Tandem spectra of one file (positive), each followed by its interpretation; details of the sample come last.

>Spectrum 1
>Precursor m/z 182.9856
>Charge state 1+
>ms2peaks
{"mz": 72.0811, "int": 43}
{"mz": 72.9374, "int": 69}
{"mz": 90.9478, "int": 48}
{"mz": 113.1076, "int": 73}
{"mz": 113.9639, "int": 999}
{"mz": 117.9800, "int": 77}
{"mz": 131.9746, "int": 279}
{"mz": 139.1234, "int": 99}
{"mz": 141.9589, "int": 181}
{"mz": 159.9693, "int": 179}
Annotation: Reads as inorganic or metal-containing ion. RT = 5.0 min

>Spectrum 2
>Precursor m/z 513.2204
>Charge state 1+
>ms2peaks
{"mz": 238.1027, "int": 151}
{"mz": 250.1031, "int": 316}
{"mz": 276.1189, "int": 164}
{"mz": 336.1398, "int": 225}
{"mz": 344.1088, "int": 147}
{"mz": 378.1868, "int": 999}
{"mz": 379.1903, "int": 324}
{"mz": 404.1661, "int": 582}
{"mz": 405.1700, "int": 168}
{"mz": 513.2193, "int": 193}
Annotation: No formula scored well. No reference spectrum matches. RT = 5.2 min

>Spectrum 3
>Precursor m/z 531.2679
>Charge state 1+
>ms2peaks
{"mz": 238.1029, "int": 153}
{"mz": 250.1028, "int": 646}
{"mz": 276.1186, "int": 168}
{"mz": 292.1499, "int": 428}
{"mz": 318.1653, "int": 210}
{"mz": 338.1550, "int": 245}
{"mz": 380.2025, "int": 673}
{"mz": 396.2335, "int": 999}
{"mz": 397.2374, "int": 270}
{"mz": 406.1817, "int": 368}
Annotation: C32H36FN2O4+; most likely C32H35FN2O4 as [M+H]+. No structure assigned. Class: Pyrroles. RT = 5.1 min.
Annotated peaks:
  406.1817 C25H25FNO3+
  318.1653 C22H21FN+
  292.1499 C20H19FN+
  276.1186 C19H15FN+
  250.1028 C17H13FN+
  238.1029 C16H13FN+
Chance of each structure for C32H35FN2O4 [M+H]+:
  CC(O)CC(O)CCn1c(-c2ccc(F)cc2)c(-c2ccccc2)c(C(=O)Nc2ccc(O)cc2)c1C(C)C (in silico) 0.13
  CC(O)CC(O)CCn1c(-c2ccc(F)cc2)c(-c2ccccc2)c(C(=O)Nc2ccccc2O)c1C(C)C (in silico) 0.07
  none of these 0.80

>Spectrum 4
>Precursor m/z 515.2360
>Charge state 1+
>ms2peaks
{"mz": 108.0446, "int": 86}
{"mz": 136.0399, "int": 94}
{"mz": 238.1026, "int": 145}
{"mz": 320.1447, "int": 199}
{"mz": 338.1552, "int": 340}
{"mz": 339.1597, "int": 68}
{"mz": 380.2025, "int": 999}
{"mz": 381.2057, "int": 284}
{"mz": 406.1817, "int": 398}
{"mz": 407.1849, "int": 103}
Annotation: C31H32FN2O4+; most likely C31H31FN2O4 as [M+H]+. No structure assigned. RT = 5.4 min.
Annotated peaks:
  238.1026 C16H13FN+
  108.0446 C6H6NO+
Chance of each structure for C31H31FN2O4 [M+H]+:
  CC(C)c1c(C(=O)Nc2ccc(O)cc2)c(-c2ccccc2)c(-c2ccc(F)cc2)n1CCCCC(=O)O (in silico) 0.16
  none of these 0.84

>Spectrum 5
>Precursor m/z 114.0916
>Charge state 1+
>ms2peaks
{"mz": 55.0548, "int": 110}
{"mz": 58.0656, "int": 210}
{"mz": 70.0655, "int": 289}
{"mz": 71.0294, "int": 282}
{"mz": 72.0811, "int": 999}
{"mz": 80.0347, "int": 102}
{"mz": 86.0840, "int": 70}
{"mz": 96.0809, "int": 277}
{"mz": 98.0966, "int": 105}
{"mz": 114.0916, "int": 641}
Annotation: C6H12NO+; most likely C6H11NO as [M+H]+. No structure assigned. RT = 5.0 min.
Annotated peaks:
  114.0916 C6H12NO+ (precursor)
  96.0809 C6H10N+ loss of H2O
  72.0811 C4H10N+ loss of C2H2O
  70.0655 C4H8N+ loss of C2H4O
  58.0656 C3H8N+ loss of C3H4O
  55.0548 C4H7+ loss of C2H5NO
Chance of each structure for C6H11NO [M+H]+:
  3-iminohexan-2-one, CCCC(=N)C(C)=O 0.08
  2-Acetylpyrrolidine, CC(=O)C1CCCN1 0.05
  5-iminohexan-2-one, CC(=N)CCC(C)=O 0.03
  none of these 0.84

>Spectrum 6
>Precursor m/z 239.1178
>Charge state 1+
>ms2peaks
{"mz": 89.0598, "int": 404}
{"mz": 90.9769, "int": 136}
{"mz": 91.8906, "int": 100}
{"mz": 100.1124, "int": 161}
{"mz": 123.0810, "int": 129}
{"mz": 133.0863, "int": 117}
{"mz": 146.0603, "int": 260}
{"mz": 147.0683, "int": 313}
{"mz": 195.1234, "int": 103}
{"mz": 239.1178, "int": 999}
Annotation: Ion formula probably C15H15N2O+. This scan alone may not settle the call. RT = 5.2 min

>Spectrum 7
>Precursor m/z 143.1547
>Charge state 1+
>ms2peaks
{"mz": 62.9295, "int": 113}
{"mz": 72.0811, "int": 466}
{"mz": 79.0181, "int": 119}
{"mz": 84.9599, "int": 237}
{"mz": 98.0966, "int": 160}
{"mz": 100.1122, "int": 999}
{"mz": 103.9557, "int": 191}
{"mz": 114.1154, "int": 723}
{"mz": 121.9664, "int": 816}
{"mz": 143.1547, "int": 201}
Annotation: C8H19N2+; most likely C8H18N2 as [M+H]+. No structure assigned. RT = 5.3 min.
Annotated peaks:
  143.1547 C8H19N2+ (precursor)
  100.1122 C6H14N+ loss of C2H5N
  98.0966 C6H12N+ loss of C2H7N
  72.0811 C4H10N+ loss of C4H9N

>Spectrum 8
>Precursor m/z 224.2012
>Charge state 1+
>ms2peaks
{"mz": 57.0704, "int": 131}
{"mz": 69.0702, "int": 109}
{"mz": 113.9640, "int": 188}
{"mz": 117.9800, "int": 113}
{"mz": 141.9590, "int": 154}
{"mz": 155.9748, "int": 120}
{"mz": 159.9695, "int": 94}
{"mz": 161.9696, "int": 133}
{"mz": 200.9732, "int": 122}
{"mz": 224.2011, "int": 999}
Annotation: Ion formula C14H26NO+; adduct and structure open. RT = 5.2 min

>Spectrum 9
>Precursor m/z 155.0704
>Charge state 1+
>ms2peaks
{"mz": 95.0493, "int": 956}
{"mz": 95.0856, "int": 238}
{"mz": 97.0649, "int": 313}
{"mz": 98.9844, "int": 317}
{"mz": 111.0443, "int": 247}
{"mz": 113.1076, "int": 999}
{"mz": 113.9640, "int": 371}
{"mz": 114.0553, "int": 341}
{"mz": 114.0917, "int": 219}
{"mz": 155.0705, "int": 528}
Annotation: Precursor loses C2H4O2 to 95.0493. Small ions: 114.0553 C5H8NO2+, 111.0443 C6H7O2+, 97.0649 C6H9O+, 95.0856 C7H11+, 95.0493 C6H7O+. No formula scored well. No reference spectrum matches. RT = 5.3 min

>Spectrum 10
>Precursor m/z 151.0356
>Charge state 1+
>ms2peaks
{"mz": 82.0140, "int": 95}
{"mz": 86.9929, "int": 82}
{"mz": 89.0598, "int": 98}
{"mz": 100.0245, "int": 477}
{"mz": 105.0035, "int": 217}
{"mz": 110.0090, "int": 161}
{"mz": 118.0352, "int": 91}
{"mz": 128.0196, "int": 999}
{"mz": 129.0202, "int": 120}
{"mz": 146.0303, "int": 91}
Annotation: Probably not a sample metabolite as such: magnesium adduct ion, MgC5H7N2O2+. RT = 5.2 min

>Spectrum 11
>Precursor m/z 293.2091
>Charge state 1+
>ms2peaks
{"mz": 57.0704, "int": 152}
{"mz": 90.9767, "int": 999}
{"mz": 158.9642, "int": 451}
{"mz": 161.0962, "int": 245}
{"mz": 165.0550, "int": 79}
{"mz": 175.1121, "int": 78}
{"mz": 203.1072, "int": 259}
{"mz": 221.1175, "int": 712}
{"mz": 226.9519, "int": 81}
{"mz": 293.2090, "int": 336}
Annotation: Ion formula probably C16H30NaO3+. This ion alone may not settle the call. Some main peaks are unassigned, so the spectrum may be mixed. RT = 5.5 min

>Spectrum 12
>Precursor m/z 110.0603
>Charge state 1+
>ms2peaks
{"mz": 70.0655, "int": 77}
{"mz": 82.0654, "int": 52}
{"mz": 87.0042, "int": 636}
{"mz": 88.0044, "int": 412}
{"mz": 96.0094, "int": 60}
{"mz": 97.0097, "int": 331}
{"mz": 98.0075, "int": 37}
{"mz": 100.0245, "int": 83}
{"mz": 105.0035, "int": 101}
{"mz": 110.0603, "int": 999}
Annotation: Ion formula probably C6H8NO+. This ion alone may not settle the call. Some main peaks are unassigned, so the spectrum may be mixed. RT = 5.4 min

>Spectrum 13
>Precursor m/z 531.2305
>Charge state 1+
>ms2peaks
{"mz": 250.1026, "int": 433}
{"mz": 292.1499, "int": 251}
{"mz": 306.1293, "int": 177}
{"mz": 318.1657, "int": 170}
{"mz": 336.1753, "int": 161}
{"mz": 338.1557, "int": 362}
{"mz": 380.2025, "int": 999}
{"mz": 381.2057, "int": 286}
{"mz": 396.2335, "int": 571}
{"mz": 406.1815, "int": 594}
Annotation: No formula scored well. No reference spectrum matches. RT = 5.0 min

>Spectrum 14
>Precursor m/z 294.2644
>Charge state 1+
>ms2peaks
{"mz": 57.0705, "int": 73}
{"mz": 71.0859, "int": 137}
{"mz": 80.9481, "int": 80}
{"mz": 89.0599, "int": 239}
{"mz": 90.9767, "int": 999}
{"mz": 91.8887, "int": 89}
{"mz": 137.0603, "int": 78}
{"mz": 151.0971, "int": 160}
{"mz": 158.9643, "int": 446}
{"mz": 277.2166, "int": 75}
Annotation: C15H36NO4+; most likely C15H32O4 as [M+NH4]+. No structure assigned. Some main peaks are unassigned, so the spectrum may be mixed. RT = 5.1 min

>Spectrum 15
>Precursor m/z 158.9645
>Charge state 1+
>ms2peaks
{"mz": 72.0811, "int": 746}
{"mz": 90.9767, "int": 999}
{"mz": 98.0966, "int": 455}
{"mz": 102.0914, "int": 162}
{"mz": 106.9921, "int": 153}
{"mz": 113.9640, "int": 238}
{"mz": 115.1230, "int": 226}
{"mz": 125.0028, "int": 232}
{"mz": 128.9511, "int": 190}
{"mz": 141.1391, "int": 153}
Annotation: No formula scored well. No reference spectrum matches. RT = 5.0 min

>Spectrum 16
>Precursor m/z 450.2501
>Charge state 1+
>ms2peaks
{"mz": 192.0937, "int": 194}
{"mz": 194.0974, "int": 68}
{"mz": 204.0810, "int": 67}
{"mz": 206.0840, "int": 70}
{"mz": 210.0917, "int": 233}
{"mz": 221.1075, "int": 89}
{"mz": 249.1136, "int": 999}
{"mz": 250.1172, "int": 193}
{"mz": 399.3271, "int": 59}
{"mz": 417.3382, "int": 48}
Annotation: Ion formula probably C25H32N5O3+. RT = 5.0 min.
Annotated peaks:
  249.1136 C15H13N4+
  221.1075 C15H13N2+
  210.0917 C14H12NO+
  204.0810 C15H10N+
  194.0974 C14H12N+
  192.0937 C15H12+•
Chance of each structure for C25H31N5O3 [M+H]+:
  CCCCC(=O)N(C(C)c1ccc(-c2ccccc2-c2nn[nH]n2)cc1)C(C(=O)O)C(C)C 0.14
  CCCCC(=O)N(Cc1ccc(-c2ccccc2-c2nnn(C)n2)cc1)C(C(=O)O)C(C)C 0.07
  CCCCC(=O)N(Cc1ccc(-c2ccccc2-c2nn[nH]n2)cc1)C(C(=O)OC)C(C)C 0.07
  CCCC(=O)N(Cc1ccc(-c2ccccc2-c2nnn(C)n2)cc1)C(C(=O)OC)C(C)C 0.04
  C=C1N=NNN1c1ccccc1-c1ccc(CN(C(=O)CCCC)C(C(=O)O)C(C)C)cc1 0.04
  none of these 0.64

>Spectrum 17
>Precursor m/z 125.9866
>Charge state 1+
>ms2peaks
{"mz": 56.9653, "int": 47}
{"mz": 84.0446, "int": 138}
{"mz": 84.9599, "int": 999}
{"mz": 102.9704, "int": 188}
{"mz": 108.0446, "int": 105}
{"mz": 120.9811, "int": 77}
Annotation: Probably not a sample metabolite as such: calcium adduct ion, CaC3H4NO2+. RT = 5.2 min

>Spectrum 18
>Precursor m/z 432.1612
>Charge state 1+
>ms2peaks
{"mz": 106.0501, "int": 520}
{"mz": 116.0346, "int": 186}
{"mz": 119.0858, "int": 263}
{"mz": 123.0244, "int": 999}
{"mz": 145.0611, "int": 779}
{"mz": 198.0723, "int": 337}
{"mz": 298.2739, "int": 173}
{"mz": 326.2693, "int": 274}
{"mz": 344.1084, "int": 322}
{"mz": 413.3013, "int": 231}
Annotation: Small ions: 145.0611 C5H9N2O3+, 119.0858 C9H11+, 116.0346 C4H6NO3+, 106.0501 C3H8NO3+. No formula scored well. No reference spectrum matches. RT = 5.3 min

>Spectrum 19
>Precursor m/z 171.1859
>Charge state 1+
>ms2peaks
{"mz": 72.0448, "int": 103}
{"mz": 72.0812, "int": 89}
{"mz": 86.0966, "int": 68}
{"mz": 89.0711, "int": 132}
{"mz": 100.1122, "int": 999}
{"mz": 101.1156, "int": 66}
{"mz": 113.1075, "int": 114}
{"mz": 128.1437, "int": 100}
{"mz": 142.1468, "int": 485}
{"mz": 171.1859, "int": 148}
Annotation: C10H23N2+; most likely C10H22N2 as [M+H]+. No structure assigned. RT = 5.1 min.
Annotated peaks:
  171.1859 C10H23N2+ (precursor)
  128.1437 C8H18N+ loss of C2H5N
  113.1075 C6H13N2+ loss of C4H10
  100.1122 C6H14N+ loss of C4H9N
  86.0966 C5H12N+ loss of C5H11N
  72.0812 C4H10N+ loss of C6H13N
Chance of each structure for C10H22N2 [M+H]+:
  N,N,N',N'-tetraethylethene-1,2-diamine, CCN(C=CN(CC)CC)CC 0.17
  none of these 0.83

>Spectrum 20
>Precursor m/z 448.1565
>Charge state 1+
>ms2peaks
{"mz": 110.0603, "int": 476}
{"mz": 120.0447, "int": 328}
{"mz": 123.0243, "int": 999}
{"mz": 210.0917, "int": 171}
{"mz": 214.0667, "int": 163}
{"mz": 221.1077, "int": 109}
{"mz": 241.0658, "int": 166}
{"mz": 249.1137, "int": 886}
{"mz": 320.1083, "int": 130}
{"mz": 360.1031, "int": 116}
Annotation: Ion formula probably C26H23FNO5+. This scan alone may not settle the call. RT = 5.0 min.
Annotated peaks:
  214.0667 C13H9FNO+
  210.0917 C14H12NO+
  123.0243 C7H4FO+
  120.0447 C7H6NO+
  110.0603 C6H8NO+

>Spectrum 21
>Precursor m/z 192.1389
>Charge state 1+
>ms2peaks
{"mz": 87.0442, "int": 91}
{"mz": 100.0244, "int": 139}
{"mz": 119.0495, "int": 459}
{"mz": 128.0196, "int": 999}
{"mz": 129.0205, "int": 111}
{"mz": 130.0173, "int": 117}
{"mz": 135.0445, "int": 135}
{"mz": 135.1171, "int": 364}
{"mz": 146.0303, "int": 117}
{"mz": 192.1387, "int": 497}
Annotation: Ion formula probably C12H18NO+. Some main peaks are unassigned, so the spectrum may be mixed. RT = 5.2 min

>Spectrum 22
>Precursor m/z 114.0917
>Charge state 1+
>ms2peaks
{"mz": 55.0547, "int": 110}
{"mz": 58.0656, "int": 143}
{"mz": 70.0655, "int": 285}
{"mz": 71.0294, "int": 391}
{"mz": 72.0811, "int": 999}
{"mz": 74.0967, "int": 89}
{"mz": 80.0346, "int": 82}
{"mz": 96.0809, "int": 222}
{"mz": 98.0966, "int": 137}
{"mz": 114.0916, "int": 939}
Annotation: C6H12NO+; most likely C6H11NO as [M+H]+. No structure assigned. RT = 5.5 min.
Annotated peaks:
  114.0916 C6H12NO+ (precursor)
  96.0809 C6H10N+ loss of H2O
  72.0811 C4H10N+ loss of C2H2O
  70.0655 C4H8N+ loss of C2H4O
  58.0656 C3H8N+ loss of C3H4O
  55.0547 C4H7+ loss of C2H5NO
Chance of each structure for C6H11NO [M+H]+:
  3-iminohexan-2-one, CCCC(=N)C(C)=O 0.08
  2-Acetylpyrrolidine, CC(=O)C1CCCN1 0.05
  5-iminohexan-2-one, CC(=N)CCC(C)=O 0.03
  none of these 0.84

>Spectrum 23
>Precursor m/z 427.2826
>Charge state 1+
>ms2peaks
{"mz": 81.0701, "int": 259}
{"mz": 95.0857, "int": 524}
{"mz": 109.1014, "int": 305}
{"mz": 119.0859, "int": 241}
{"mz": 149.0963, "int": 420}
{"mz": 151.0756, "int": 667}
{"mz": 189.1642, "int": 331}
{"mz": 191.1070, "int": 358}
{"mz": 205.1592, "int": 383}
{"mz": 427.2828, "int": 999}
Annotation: Small ions: 149.0963 C10H13O+, 119.0859 C9H11+, 109.1014 C8H13+, 95.0857 C7H11+, 81.0701 C6H9+. Ranked ion formulas (unconfirmed): C20H44O7P+ (score 0.18, explains 96%); C25H40NaO4+ (score 0.10, explains 96%). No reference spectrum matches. RT = 5.5 min

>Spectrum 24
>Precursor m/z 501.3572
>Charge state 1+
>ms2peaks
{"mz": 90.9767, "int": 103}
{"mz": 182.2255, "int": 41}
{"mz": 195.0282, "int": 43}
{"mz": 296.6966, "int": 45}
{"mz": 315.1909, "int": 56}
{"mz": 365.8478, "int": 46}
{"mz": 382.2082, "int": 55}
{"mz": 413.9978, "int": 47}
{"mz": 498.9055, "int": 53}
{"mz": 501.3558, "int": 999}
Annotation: Ion formula probably C29H50NaO5+. This ion alone may not settle the call. RT = 5.5 min

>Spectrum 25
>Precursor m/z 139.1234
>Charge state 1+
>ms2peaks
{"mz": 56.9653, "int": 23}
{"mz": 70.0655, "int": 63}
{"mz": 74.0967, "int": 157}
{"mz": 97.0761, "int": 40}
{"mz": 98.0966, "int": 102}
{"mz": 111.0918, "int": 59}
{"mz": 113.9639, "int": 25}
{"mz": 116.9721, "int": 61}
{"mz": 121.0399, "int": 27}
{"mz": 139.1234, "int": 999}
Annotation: Ion formula probably C8H15N2+. The call may need more than this one scan. RT = 5.3 min.
Annotated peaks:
  139.1234 C8H15N2+ (precursor)
  111.0918 C6H11N2+ loss of C2H4
  98.0966 C6H12N+ loss of C2H3N
  97.0761 C5H9N2+ loss of C3H6
  74.0967 C4H12N+ loss of C4H3N
  70.0655 C4H8N+ loss of C4H7N

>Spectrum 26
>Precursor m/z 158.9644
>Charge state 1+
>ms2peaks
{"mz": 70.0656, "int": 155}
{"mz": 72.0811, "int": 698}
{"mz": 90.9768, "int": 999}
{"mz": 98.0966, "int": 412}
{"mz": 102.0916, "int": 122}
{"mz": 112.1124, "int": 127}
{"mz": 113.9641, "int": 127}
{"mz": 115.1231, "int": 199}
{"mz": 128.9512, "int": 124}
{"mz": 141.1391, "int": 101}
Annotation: Reads as inorganic or metal-containing ion. This scan alone may not settle the call. RT = 5.4 min

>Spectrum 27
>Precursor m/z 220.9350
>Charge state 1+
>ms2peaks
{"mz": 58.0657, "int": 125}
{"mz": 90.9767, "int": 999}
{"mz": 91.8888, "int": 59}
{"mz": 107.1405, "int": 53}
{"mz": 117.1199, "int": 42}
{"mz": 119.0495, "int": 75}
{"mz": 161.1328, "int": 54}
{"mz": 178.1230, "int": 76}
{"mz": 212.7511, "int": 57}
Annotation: Reads as inorganic or metal-containing ion. This scan alone may not settle the call. RT = 5.2 min

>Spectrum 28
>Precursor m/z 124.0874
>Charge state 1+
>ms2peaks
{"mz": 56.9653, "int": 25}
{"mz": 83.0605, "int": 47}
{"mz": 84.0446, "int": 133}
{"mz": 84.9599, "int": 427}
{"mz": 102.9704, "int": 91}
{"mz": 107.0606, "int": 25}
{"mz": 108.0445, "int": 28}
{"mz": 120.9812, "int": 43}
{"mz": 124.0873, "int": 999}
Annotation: Ion formula probably C6H10N3+. The call may need more than this one scan. RT = 5.2 min

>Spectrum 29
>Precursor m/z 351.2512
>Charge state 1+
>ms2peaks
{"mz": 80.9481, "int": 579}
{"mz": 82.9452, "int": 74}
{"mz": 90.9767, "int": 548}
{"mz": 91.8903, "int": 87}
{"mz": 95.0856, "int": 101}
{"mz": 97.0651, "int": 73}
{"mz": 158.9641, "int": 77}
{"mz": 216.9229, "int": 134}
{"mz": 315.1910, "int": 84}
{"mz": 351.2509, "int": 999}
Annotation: Ion formula probably C19H36NaO4+. This scan alone may not settle the call. Some main peaks are unassigned, so the spectrum may be mixed. RT = 5.5 min

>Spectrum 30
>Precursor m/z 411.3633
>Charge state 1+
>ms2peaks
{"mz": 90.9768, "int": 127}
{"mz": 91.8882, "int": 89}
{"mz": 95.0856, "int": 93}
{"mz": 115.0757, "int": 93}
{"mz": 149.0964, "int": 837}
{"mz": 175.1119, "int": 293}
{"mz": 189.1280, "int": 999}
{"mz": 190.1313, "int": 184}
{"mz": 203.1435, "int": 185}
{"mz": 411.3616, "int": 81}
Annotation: Tentatively CC(C)=CCCC(C)CCCC(C)=CCCC1(C)CCc2cc(C)c(C)c(C)c2O1 or a related isomer (C29H46O, [M+H]+). Class: Prenol lipids. RT = 5.3 min.
Annotated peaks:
  411.3616 C29H47O+ (precursor)
  203.1435 C14H19O+
  189.1280 C13H17O+
  175.1119 C12H15O+
  149.0964 C10H13O+
  95.0856 C7H11+
Chance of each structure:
  CC(C)=CCCC(C)CCCC(C)=CCCC1(C)CCc2cc(C)c(C)c(C)c2O1 as [M+H]+ 0.09
  CC(C)=CCCC(C)CCCC(C)CCCC1(C)CCc2c(C)c(O)c(C)c(C)c2O1 as [M+H-H2O]+ 0.06
  CC(C)=CCCC(C)CCCC(C)=CCCC1(C)CCc2c(C)cc(C)c(C)c2O1 as [M+H]+ (in silico) 0.03
  none of these 0.82

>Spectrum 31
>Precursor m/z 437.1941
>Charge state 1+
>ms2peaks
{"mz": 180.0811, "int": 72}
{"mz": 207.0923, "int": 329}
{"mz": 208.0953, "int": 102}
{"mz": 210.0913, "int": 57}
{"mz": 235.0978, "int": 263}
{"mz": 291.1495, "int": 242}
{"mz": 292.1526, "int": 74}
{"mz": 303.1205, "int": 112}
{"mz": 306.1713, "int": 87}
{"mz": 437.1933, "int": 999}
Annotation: Ion formula probably C24H30NaO6+. This scan alone may not settle the call. RT = 5.0 min

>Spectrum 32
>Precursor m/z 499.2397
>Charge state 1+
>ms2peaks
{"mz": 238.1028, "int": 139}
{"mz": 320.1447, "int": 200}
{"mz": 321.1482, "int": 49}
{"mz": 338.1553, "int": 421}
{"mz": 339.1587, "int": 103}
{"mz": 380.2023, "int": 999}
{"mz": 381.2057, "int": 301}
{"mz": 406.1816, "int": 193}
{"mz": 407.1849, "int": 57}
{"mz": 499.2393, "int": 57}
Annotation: Likely CC(C)c1c(C(=O)Nc2ccccc2)c(-c2ccccc2)c(-c2ccc(F)cc2)n1CCCCC(=O)O (C31H31FN2O3, [M+H]+). Class: Pyrroles. RT = 5.4 min.
Annotated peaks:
  499.2393 C31H32FN2O3+ (precursor)
  238.1028 C16H13FN+
Chance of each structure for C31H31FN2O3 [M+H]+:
  CC(C)c1c(C(=O)Nc2ccccc2)c(-c2ccccc2)c(-c2ccc(F)cc2)n1CCCCC(=O)O 0.74
  none of these 0.26

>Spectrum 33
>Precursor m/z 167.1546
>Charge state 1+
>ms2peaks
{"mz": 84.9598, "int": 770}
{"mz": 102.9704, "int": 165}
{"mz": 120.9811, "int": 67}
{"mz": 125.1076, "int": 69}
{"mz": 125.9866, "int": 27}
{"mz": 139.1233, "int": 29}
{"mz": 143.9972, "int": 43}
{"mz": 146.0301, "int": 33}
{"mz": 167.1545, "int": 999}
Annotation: Ion formula probably C10H19N2+. The call may need more than this one scan. RT = 5.5 min

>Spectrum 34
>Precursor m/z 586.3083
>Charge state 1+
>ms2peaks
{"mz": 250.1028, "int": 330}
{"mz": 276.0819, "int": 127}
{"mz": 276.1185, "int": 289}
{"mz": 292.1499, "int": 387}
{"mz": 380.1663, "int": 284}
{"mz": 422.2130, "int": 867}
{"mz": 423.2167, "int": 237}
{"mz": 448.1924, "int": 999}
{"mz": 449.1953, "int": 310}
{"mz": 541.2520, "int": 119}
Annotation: C35H41FN3O4+; most likely C35H40FN3O4 as [M+H]+. No structure assigned. Class: Pyrroles. RT = 5.1 min.
Annotated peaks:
  541.2520 C33H34FN2O4+ loss of C2H7N
  448.1924 C27H27FNO4+
  292.1499 C20H19FN+
  276.1185 C19H15FN+
  250.1028 C17H13FN+

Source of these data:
Sample origin: Homo sapiens
MS platform: Q Exactive
Preparation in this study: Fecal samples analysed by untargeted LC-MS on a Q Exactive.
Clinical group: inflammatory bowel disease
Material: feces
Dataset: IBD Stool Samples Metabolomics
